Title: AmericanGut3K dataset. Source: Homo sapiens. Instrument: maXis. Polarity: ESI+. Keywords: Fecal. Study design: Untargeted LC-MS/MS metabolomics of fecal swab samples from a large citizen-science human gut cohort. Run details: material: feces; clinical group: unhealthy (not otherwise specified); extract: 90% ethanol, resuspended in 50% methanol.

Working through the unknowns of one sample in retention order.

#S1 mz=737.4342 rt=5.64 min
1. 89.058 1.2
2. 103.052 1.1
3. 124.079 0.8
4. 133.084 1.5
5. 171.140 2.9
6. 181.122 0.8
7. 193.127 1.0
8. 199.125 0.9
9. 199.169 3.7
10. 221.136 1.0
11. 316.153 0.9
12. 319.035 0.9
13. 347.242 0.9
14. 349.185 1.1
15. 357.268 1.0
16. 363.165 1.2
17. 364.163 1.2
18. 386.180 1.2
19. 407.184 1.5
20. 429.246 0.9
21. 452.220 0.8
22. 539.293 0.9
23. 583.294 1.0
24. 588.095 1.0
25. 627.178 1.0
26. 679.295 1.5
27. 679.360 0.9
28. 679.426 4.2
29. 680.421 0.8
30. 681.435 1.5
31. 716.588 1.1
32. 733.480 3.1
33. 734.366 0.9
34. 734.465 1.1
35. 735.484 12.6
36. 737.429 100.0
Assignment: Best ion formula, uncertain: C34H66NaO15+. Another ion of the same compound would help confirm this.

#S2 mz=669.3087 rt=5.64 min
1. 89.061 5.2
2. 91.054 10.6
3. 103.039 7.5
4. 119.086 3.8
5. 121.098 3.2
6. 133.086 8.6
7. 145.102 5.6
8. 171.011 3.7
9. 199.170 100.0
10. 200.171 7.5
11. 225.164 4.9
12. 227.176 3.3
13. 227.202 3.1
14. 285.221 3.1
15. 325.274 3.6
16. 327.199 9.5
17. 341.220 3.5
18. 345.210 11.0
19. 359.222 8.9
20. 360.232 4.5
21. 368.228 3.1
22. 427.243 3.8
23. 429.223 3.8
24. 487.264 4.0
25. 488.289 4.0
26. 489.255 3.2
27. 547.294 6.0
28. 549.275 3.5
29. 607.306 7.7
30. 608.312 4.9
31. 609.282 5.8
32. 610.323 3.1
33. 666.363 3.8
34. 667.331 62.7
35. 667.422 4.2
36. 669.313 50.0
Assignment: Best ion formula, uncertain: C31H50NaO14+. This scan alone may not settle the call.
Peak assignments: 669.313: C31H50NaO14+ precursor | 607.306: C30H48NaO11+ | 547.294: C23H47O14+ | 359.222: C22H31O4+ | 225.164: C17H21+ | 199.170: C12H23O2+ | 103.039: C4H7O3+ | 91.054: C7H7+ | 89.061: C4H9O2+

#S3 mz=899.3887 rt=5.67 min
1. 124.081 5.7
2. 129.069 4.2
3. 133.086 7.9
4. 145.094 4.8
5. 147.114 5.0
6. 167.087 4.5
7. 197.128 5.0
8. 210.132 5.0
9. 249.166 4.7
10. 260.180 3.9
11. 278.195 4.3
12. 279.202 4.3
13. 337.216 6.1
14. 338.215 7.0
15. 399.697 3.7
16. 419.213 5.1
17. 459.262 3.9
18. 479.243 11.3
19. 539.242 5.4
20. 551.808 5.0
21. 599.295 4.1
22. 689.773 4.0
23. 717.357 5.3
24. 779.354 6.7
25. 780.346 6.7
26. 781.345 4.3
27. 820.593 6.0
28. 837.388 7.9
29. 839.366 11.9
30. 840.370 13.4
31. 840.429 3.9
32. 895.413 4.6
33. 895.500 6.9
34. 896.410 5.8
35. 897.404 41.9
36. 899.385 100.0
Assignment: Best ion formula, uncertain: C41H64NaO20+. This scan alone may not settle the call.

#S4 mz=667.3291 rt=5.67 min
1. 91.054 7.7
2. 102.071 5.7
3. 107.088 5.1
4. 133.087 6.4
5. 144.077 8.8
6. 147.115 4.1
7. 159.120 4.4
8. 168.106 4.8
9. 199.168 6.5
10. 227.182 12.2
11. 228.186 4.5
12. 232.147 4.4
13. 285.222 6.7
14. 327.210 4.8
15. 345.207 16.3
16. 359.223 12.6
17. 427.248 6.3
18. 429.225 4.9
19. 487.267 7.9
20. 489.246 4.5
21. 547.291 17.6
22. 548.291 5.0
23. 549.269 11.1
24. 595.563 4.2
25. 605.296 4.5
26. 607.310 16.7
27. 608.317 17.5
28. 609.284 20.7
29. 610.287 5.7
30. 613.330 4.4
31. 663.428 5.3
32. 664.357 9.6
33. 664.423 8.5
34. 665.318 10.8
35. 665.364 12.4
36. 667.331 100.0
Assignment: Best ion formula, uncertain: C32H52NaO13+.
Peak assignments: 667.331: C32H52NaO13+ precursor | 609.284: C29H46NaO12+ | 489.246: C25H38NaO8+ | 487.267: C26H40NaO7+ | 429.225: C23H34NaO6+ | 359.223: C22H31O4+ | 345.207: C21H29O4+ | 285.222: C20H29O+ | 199.168: C12H23O2+ | 91.054: C7H7+

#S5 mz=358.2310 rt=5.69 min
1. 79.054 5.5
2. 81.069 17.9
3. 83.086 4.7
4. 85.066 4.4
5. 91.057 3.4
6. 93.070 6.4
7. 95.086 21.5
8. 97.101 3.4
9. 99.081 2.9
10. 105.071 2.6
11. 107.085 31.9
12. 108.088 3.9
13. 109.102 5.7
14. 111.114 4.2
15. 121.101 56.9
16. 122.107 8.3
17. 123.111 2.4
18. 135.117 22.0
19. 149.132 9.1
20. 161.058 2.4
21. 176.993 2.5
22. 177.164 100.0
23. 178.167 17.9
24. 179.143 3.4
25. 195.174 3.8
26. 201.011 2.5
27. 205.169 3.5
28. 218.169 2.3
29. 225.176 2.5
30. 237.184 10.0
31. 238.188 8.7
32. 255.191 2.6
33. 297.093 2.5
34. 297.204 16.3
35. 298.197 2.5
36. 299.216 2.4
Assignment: Low-mass fragments fit 149.132 C11H17+, 135.117 C10H15+, 121.101 C9H13+, 109.102 C8H13+, 107.085 C8H11+, 95.086 C7H11+, 93.070 C7H9+, 81.069 C6H9+, 79.054 C6H7+. No formula scored well. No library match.

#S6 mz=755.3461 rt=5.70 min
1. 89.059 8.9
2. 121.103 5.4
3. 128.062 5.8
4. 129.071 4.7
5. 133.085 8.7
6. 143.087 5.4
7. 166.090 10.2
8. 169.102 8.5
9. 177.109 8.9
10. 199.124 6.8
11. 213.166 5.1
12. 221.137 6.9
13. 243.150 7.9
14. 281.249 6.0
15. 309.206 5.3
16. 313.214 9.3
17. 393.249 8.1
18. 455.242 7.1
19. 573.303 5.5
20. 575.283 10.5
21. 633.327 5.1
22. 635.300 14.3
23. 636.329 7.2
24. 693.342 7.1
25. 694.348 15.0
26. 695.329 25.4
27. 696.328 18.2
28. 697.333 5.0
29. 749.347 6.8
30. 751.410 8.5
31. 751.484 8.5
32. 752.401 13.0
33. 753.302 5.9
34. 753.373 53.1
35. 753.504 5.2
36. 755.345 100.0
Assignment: Best ion formula, uncertain: C35H56NaO16+. Another ion of the same compound would help confirm this.
Peak assignments: 755.345: C35H56NaO16+ precursor | 696.328: C33H53NaO14+• | 695.329: C35H51O14+ | 694.348: C34H55NaO13+• | 693.342: C34H54NaO13+ | 635.300: C31H48NaO12+ | 575.283: C29H44NaO10+ | 455.242: C25H36NaO6+ | 393.249: C19H37O8+ | 309.206: C18H29O4+ | 221.137: C10H21O5+ | 169.102: C13H13+ | 129.071: C10H9+ | 128.062: C10H8+• | 89.059: C4H9O2+

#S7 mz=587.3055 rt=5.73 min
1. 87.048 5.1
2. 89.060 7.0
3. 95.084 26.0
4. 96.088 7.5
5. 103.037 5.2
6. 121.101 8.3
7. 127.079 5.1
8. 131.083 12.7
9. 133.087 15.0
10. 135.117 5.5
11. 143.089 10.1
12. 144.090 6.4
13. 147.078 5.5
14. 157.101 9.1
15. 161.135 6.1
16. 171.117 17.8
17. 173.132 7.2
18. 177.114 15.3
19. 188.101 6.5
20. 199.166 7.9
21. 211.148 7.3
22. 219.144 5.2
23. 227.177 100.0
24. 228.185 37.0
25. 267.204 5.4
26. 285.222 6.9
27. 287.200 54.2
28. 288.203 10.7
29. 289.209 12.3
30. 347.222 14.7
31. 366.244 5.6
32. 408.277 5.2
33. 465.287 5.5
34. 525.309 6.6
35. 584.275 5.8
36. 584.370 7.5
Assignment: Best ion formula, uncertain: C29H47O12+. This scan alone may not settle the call.

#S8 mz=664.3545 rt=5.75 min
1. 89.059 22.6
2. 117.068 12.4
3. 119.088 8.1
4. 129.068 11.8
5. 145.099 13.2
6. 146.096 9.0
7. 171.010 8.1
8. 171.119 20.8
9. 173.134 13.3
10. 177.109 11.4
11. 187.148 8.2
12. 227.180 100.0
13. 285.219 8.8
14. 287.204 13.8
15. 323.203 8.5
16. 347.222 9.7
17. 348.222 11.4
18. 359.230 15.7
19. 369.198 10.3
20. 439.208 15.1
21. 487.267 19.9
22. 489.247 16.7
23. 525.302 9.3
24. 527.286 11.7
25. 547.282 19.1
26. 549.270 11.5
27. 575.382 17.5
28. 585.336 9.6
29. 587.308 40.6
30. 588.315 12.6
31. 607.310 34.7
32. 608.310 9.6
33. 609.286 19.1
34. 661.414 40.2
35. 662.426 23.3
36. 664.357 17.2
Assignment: Best ion formula, uncertain: C31H54NO14+. Another ion of the same compound would help confirm this.

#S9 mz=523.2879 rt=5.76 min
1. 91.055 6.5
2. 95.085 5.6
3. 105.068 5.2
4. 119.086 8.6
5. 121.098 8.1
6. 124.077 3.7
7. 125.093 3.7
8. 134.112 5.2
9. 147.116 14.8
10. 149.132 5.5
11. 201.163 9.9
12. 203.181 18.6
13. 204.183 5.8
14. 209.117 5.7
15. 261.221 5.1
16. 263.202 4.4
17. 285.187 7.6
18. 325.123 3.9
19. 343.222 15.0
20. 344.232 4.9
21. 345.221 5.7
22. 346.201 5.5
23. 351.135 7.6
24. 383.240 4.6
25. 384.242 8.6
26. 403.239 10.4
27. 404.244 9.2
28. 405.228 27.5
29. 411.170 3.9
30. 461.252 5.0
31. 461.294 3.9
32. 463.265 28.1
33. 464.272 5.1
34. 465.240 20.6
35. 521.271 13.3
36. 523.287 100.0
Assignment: Best ion formula, uncertain: C26H44NaO9+.

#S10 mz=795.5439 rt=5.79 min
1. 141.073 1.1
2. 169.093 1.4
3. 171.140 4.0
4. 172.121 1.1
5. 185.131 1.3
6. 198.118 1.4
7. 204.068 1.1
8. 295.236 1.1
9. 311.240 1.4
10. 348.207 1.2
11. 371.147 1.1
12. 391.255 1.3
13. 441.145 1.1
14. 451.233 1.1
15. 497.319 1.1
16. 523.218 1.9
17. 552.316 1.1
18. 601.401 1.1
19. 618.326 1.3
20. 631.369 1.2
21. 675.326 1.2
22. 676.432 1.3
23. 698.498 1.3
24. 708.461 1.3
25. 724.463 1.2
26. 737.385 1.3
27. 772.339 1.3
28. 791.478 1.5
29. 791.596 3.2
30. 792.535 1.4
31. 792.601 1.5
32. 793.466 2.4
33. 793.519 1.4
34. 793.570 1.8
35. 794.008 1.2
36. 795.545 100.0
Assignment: Best ion formula, uncertain: C39H80NaO14+. Another ion of the same compound would help confirm this.

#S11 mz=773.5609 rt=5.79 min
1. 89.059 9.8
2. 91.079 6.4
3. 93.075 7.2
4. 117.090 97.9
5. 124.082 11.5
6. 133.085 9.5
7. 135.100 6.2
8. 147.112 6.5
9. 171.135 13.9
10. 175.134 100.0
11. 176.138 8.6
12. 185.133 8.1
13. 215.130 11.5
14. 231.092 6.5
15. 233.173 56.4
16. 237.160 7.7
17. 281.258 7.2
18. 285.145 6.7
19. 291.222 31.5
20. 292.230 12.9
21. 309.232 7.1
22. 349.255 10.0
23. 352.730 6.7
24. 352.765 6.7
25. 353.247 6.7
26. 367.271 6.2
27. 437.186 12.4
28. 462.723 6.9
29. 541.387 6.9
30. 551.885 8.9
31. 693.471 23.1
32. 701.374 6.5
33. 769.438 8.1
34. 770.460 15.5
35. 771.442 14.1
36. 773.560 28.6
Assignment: Ion C39H81O14+, likely [M+H]+ of C39H80O14; structure open. This scan alone may not settle the call.
Possible structures for C39H80O14 [M+H]+ (probability): CC(O)COC(C)COC(C)COC(C)COC(C)COC(C)COC(C)COC(C)COC(C)COC(C)COC(C)COC(C)COC(C)CO, p=0.33 | none of these, p=0.67
Peak assignments: 773.560: C39H81O14+ precursor | 437.186: C15H33O14+ | 367.271: C18H39O7+ | 353.247: C24H33O2+ | 185.133: C14H17+ | 175.134: C9H19O3+ | 117.090: C6H13O2+ | 89.059: C4H9O2+

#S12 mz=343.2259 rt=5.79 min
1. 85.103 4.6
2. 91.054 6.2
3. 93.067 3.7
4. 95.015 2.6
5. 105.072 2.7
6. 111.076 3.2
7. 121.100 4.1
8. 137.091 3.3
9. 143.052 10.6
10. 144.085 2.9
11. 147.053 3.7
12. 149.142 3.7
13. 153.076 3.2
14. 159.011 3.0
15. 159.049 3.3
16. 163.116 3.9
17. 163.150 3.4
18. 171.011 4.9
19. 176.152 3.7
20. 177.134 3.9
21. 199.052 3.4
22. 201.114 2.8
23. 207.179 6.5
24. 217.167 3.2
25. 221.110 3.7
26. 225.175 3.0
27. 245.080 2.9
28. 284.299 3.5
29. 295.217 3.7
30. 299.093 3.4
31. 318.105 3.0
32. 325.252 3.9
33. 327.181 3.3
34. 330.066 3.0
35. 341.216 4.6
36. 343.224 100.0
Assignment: Best ion formula, uncertain: C20H32NaO3+. This scan alone may not settle the call.

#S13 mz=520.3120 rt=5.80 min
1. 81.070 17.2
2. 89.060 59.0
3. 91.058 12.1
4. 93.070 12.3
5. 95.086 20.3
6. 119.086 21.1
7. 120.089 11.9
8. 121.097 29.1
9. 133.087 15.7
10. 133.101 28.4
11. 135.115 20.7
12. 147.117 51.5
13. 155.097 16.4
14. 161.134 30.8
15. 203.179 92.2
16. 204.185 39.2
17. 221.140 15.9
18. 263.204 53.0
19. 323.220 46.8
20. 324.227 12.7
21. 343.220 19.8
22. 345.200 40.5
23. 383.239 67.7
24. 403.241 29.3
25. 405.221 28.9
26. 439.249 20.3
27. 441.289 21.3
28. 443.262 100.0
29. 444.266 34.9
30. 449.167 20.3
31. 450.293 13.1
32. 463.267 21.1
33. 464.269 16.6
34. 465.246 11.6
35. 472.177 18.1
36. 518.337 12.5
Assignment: Ion formula C25H46NO10+; adduct and structure open. This scan alone may not settle the call.

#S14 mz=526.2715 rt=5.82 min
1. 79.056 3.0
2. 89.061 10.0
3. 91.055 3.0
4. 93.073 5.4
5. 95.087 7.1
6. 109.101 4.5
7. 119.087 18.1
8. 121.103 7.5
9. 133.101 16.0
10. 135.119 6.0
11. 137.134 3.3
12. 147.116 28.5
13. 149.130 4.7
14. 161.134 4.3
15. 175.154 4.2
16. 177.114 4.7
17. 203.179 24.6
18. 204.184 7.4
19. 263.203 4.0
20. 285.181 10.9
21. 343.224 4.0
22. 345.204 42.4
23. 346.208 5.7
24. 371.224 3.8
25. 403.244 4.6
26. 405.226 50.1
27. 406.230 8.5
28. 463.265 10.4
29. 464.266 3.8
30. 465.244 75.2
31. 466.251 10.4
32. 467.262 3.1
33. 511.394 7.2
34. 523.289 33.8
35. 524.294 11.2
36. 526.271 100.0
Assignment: Losses from the precursor: C2H4O2 to 466.251. Low-mass fragments fit 147.116 C11H15+, 109.101 C8H13+. No formula scored well. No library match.

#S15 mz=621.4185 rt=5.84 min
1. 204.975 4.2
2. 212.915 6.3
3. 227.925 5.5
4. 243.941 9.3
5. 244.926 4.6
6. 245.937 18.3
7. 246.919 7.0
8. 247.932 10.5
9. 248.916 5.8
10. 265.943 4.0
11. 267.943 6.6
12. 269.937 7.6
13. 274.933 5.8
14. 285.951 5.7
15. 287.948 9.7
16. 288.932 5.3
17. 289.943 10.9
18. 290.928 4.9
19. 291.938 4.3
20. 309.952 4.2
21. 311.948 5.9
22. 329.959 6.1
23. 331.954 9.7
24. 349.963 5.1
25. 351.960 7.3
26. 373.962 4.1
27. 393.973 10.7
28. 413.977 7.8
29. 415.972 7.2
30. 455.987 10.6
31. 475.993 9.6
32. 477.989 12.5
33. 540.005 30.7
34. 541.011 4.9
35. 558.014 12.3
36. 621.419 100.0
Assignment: Best ion formula, uncertain: C30H62NaO11+. Another ion of the same compound would help confirm this. Some main peaks are unassigned, so the spectrum may be mixed.

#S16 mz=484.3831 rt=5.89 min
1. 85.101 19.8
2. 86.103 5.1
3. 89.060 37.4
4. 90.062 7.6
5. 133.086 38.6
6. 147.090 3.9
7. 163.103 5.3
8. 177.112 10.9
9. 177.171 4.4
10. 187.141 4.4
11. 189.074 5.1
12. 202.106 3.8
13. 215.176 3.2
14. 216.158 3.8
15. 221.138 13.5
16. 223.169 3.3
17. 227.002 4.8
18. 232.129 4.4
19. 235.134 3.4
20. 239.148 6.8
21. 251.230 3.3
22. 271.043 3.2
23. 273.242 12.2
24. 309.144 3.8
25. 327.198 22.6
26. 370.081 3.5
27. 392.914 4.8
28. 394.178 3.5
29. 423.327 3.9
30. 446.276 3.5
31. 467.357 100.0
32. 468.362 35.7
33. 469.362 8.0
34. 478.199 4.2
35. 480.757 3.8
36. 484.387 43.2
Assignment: Tentatively CCCCCCCCCCOCCOCCOCCOCCOCCOCCOCCO or a related isomer (C24H50O8, [M+NH4]+).
Possible structures for C24H50O8 [M+NH4]+ (probability): CCCCCCCCCCOCCOCCOCCOCCOCCOCCOCCO, p=0.55 | CC(C)CCCCCCCOCCOCCOCCOCCOCCOCCOCCO, p=0.06 | none of these, p=0.39
Peak assignments: 484.387: C24H54NO8+ precursor | 467.357: C24H51O8+ | 239.148: C10H23O6+ | 221.138: C10H21O5+ | 89.060: C4H9O2+ | 85.101: C6H13+
